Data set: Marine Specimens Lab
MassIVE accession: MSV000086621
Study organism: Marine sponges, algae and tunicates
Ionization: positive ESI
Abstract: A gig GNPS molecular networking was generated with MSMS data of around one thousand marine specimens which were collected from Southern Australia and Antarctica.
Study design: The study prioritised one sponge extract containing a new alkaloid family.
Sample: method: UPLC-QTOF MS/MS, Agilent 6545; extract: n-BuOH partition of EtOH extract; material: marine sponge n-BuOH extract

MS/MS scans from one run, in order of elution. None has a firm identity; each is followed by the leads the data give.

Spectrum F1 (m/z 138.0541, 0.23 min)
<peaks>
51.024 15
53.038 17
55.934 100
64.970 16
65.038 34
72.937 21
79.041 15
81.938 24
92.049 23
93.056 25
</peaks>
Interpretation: Main product ions: 92.049 C6H6N+, 65.038 C5H5+, 53.038 C4H5+, 51.024 C4H3+. The ion is C7H8NO2+. Some main peaks are unassigned, so the spectrum may be mixed.

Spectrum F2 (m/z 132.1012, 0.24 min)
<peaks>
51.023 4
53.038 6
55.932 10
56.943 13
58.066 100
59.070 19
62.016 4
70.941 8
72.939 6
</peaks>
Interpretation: C6H14NO2+; most likely C6H13NO2 as [M+H]+. No structure assigned. Estimated probability 0.72.

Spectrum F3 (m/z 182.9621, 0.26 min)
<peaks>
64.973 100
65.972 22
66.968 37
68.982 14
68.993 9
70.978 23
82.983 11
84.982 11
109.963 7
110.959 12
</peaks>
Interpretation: Likely inorganic or metal-containing ion. Estimated probability 0.80.

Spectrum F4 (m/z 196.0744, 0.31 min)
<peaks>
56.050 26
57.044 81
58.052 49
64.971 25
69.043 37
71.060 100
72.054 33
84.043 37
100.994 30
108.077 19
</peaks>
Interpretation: Candidate ion formulas, none certain: C5H14N3O3S+ 0.48. By mass alone: 72.054 C2H6N3+, 71.060 C3H7N2+, 57.044 C2H5N2+, 56.050 C3H6N+.

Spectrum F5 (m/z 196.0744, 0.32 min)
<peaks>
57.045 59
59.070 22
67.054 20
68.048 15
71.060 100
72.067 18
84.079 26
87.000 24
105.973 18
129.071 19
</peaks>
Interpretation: Candidate ion formulas, none certain: C5H14N3O3S+ 0.13. By mass alone: 129.071 C10H9+, 71.060 C3H7N2+, 57.045 C2H5N2+.

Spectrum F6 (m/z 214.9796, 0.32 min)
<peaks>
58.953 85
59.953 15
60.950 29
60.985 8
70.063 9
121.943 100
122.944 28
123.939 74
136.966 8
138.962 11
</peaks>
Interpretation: Likely inorganic or metal-containing ion. Estimated probability 0.80.

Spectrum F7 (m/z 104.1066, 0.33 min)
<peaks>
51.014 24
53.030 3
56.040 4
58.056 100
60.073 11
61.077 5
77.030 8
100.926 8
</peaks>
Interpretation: Best ion formula, uncertain: C5H14NO+. A better scan would help confirm this. Some main peaks are unassigned, so the spectrum may be mixed.

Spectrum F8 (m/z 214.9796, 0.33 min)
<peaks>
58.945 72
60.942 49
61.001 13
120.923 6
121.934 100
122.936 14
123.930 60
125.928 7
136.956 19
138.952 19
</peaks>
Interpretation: Likely inorganic or metal-containing ion. A better scan would help confirm this. Estimated probability 0.78.

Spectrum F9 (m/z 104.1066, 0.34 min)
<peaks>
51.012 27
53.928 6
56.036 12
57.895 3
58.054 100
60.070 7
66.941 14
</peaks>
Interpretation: Best ion formula, uncertain: C5H14NO+. A better scan would help confirm this. Some main peaks are unassigned, so the spectrum may be mixed.

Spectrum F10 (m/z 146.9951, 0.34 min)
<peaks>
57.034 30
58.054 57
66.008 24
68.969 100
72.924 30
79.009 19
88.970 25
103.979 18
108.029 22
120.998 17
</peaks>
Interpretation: Likely inorganic or metal-containing ion. A better scan would help confirm this. Estimated probability 0.78.

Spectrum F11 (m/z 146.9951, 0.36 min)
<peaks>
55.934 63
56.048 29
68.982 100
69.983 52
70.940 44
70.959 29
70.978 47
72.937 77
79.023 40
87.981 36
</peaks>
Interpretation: Likely inorganic or metal-containing ion. A better scan would help confirm this. Estimated probability 0.78.

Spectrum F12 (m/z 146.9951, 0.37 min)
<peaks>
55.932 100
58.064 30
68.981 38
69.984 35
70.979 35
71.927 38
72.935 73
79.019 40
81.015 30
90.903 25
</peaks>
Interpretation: Likely inorganic or metal-containing ion. Estimated probability 0.80.

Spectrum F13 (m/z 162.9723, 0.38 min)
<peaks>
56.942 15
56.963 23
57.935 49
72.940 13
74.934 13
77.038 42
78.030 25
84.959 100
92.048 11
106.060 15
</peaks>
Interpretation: Likely inorganic or metal-containing ion. A better scan would help confirm this. Estimated probability 0.78.

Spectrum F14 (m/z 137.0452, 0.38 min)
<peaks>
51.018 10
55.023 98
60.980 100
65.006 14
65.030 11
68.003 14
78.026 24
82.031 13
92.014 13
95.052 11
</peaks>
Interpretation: The ion is C5H5N4O+. A better scan would help confirm this. Some main peaks are unassigned, so the spectrum may be mixed.

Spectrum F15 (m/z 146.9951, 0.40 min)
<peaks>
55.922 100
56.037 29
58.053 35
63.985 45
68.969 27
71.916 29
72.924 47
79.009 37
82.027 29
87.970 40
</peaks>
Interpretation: Likely inorganic or metal-containing ion. A better scan would help confirm this. Estimated probability 0.78.
